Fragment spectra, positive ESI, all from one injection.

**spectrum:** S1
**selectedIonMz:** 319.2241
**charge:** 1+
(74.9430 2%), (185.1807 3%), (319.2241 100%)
Ion formula C18H32NaO3+; adduct and structure open. This ion alone may not settle the call. tR 137 s.

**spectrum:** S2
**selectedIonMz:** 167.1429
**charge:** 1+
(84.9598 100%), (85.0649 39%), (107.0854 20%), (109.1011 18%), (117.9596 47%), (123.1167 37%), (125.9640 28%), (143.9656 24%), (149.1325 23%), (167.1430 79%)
C11H19O+; most likely C11H18O as [M+H]+. No structure assigned. Much of the strong signal is not assigned to this ion. tR 137 s.

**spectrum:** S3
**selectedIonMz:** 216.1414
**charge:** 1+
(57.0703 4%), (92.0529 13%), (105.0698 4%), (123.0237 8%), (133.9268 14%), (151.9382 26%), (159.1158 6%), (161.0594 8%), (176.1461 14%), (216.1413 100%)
Formula: undetermined. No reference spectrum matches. tR 138 s.

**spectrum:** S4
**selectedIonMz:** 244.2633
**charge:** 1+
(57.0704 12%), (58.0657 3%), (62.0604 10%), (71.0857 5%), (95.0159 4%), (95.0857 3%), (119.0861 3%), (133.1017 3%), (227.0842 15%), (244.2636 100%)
C15H34NO+; most likely C15H33NO as [M+H]+. No structure assigned. tR 143 s.
Assigned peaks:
- 244.2636: precursor
- 95.0857: C7H11+ loss of C8H23NO
- 71.0857: C5H11+ loss of C10H23NO
- 62.0604: C2H8NO+ loss of C13H26
- 58.0657: C3H8N+ loss of C12H26O
- 57.0704: C4H9+ loss of C11H25NO
Candidates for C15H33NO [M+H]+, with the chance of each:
- 19% laurixamine, CCCCCCCCCCCCOCCCN
- 8% 2-(tridecan-2-ylamino)ethanol, CCCCCCCCCCCC(C)NCCO
- 73% other

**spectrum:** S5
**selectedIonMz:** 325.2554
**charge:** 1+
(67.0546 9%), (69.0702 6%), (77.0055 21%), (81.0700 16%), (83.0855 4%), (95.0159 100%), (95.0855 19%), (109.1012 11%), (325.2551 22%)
Formula: undetermined. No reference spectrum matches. tR 146 s.

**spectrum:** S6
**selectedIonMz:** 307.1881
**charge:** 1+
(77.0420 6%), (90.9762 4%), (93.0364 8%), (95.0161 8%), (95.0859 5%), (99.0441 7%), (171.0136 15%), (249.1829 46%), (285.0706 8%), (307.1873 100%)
Tentative composition C16H28NaO4+. tR 146 s.
Assigned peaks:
- 307.1873: precursor
- 249.1829: C14H26NaO2+ loss of C2H2O2
- 99.0441: C5H7O2+
- 95.0859: C7H11+
Candidates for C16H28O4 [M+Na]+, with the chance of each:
- 25% Koninginin A, CCCCCCC1OC23OC1CCC2C(O)CCC3O
- 75% other

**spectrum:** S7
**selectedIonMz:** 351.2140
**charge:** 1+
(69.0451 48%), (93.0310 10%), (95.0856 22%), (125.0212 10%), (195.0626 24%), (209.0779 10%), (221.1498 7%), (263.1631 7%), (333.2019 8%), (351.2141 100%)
Tentative composition C18H32NaO5+. This scan alone may not settle the call. tR 147 s.
Assigned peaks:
- 351.2141: precursor
- 263.1631: C16H23O3+ loss of C2H9NaO2
- 209.0779: C9H14NaO4+ loss of C9H18O
- 195.0626: C8H12NaO4+ loss of C10H20O
- 125.0212: C4H6NaO3+
- 95.0856: C7H11+
- 93.0310: C4H6NaO+

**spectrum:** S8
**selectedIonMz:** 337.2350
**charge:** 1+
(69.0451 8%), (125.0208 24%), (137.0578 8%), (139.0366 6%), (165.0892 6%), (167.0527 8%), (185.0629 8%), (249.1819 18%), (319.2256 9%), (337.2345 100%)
Neutral losses: H2O to 319.2256. Formula candidates: C18H34NaO4+ 0.18. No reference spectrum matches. tR 147 s.

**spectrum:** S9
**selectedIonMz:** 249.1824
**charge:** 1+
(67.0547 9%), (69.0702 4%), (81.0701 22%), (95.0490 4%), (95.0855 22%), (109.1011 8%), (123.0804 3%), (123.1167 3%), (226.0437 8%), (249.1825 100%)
C14H26NaO2+; most likely C14H26O2 as [M+Na]+. No structure assigned. This ion alone may not settle the call. tR 148 s.
Assigned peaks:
- 249.1825: precursor
- 123.1167: C9H15+ loss of C5H11NaO2
- 123.0804: C8H11O+ loss of C6H15NaO
- 109.1011: C8H13+ loss of C6H13NaO2
- 95.0855: C7H11+ loss of C7H15NaO2
- 95.0490: C6H7O+ loss of C8H19NaO
- 81.0701: C6H9+ loss of C8H17NaO2
- 69.0702: C5H9+ loss of C9H17NaO2
- 67.0547: C5H7+ loss of C9H19NaO2

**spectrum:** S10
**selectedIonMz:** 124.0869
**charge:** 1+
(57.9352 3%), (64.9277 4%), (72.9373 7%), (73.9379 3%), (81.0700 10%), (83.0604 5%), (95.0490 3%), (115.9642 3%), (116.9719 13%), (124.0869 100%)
Ion formula C6H10N3+; adduct and structure open. tR 148 s.

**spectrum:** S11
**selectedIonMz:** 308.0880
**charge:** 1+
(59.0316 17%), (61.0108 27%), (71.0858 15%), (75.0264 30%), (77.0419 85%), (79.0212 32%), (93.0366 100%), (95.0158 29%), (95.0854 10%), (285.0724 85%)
Formula: undetermined. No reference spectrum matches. tR 151 s.

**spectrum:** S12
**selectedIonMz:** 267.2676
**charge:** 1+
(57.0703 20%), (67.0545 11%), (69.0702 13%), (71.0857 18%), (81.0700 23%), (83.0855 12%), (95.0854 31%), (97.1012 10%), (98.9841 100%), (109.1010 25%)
C18H35O+; most likely C18H34O as [M+H]+. No structure assigned. Class: Fatty Acyls. tR 153 s.
Assigned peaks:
- 109.1010: C8H13+ loss of C10H22O
- 97.1012: C7H13+ loss of C11H22O
- 95.0854: C7H11+ loss of C11H24O
- 83.0855: C6H11+ loss of C12H24O
- 81.0700: C6H9+ loss of C12H26O
- 71.0857: C5H11+ loss of C13H24O
- 69.0702: C5H9+ loss of C13H26O
- 67.0545: C5H7+
- 57.0703: C4H9+

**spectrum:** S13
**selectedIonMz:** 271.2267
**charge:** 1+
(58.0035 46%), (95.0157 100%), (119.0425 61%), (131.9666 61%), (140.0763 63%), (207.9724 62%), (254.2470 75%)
Tentative composition C16H31O3+. This ion alone may not settle the call. tR 154 s.

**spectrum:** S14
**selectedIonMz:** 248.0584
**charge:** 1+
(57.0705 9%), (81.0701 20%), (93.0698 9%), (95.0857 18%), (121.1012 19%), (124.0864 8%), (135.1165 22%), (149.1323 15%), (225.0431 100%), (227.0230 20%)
Formula: undetermined. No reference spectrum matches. tR 158 s.

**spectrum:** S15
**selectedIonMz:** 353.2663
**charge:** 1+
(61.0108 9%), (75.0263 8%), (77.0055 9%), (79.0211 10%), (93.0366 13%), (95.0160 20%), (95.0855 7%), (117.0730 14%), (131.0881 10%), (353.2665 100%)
Formula: undetermined. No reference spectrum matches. tR 159 s.

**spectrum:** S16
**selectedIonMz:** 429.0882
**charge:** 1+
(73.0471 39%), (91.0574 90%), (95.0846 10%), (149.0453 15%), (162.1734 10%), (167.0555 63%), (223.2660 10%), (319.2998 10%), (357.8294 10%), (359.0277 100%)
Likely siloxane background ion. tR 162 s.

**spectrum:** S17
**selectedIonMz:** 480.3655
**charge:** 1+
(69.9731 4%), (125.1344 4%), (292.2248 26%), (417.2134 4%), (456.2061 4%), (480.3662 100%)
Tentative composition C26H51NNaO5+. tR 163 s.
Assigned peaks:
- 480.3662: precursor
- 292.2248: C16H31NNaO2+ loss of C10H20O3

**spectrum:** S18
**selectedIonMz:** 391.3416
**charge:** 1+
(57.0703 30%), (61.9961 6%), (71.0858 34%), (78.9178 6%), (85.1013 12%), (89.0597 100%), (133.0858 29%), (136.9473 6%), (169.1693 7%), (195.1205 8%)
Tentatively 2-[2-[2-(2-tetradecoxyethoxy)ethoxy]ethoxy]ethanol, CCCCCCCCCCCCCCOCCOCCOCCOCCO or a related isomer (C22H46O5, [M+H]+). Class: Organooxygen compounds. tR 169 s.
Assigned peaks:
- 85.1013: C6H13+
- 71.0858: C5H11+
- 57.0703: C4H9+
Candidates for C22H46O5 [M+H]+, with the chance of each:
- 64% 2-[2-[2-(2-tetradecoxyethoxy)ethoxy]ethoxy]ethanol, CCCCCCCCCCCCCCOCCOCCOCCOCCO
- 36% other

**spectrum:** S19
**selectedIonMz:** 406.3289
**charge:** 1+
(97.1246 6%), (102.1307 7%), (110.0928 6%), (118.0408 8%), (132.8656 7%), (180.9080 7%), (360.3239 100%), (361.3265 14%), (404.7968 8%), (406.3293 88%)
Tentative composition C23H45NNaO3+. tR 173 s.
Assigned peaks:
- 406.3293: precursor
- 360.3239: C22H43NNaO+ loss of CH2O2
Candidates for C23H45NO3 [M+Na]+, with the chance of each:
- 30% Serinolamide A, CCCCCCCCCCCCCC=CCCC(=O)N(C)C(CO)COC
- 70% other

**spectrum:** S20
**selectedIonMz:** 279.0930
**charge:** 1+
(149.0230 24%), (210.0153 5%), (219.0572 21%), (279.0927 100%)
Tentative composition C8H15N4O7+. tR 179 s.

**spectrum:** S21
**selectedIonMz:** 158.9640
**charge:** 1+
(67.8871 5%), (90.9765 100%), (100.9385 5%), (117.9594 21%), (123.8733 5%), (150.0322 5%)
Likely inorganic or metal-containing ion. tR 276 s.

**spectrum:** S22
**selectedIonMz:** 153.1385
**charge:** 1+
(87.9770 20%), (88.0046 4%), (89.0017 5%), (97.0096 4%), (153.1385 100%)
Tentative composition C9H17N2+. This ion alone may not settle the call. tR 280 s.

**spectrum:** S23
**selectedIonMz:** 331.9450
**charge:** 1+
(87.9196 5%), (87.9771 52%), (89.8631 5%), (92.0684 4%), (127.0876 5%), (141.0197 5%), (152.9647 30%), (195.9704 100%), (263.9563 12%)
Likely inorganic or metal-containing ion. tR 290 s.

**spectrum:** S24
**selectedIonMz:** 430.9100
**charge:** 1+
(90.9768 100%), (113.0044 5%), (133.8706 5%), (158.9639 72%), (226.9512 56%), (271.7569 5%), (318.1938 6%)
Likely inorganic or metal-containing ion. tR 310 s.

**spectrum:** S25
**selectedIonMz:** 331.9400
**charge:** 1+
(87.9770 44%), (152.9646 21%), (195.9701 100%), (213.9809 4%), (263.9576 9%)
Likely inorganic or metal-containing ion. tR 310 s.

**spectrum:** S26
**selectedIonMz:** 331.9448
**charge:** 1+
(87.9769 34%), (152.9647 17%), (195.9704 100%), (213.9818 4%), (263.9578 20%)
Likely inorganic or metal-containing ion. tR 321 s.

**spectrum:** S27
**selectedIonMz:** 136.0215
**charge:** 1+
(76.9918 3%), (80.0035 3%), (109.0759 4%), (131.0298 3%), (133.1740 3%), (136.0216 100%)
Tentative composition C7H6NS+. tR 339 s.

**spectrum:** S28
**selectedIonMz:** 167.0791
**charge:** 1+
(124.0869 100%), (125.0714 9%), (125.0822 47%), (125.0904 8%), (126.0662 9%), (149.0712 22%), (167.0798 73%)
Formula: undetermined. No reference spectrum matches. tR 344 s.

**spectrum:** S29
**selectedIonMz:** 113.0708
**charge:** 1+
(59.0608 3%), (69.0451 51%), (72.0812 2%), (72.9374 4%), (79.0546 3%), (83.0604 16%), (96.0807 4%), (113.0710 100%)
Tentatively OCCn1ccnc1 (C5H8N2O, [M+H]+). Class: Azoles. tR 345 s.
Assigned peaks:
- 113.0710: precursor
- 83.0604: C4H7N2+ loss of CH2O
- 69.0451: C3H5N2+ loss of C2H4O
- 59.0608: C2H7N2+ loss of C3H2O
Candidates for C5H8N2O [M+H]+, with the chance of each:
- 58% OCCn1ccnc1
- 42% other

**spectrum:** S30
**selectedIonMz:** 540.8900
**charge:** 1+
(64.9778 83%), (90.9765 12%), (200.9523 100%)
Likely inorganic or metal-containing ion. tR 347 s.

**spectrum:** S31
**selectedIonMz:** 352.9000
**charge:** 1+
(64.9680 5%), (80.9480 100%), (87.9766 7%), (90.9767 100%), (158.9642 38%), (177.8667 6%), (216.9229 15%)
Likely inorganic or metal-containing ion. tR 347 s.

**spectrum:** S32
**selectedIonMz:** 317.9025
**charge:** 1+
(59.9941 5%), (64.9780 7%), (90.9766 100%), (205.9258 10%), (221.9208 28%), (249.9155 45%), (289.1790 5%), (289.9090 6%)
Likely inorganic or metal-containing ion. tR 348 s.

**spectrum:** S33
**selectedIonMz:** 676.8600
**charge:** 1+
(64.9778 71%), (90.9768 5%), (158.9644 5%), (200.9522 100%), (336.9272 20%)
Likely inorganic or metal-containing ion. tR 350 s.

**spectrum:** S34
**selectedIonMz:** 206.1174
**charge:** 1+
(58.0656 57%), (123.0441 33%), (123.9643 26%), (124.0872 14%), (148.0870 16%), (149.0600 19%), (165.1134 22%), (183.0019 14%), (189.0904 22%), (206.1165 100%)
Tentative composition C12H16NO2+. This spectrum alone may not be enough to confirm it. tR 351 s.

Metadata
MS platform: Q Exactive
Run type: blank
Method: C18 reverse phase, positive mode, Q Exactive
Title: CMI - SEED - Cecum Metabolomics
Repository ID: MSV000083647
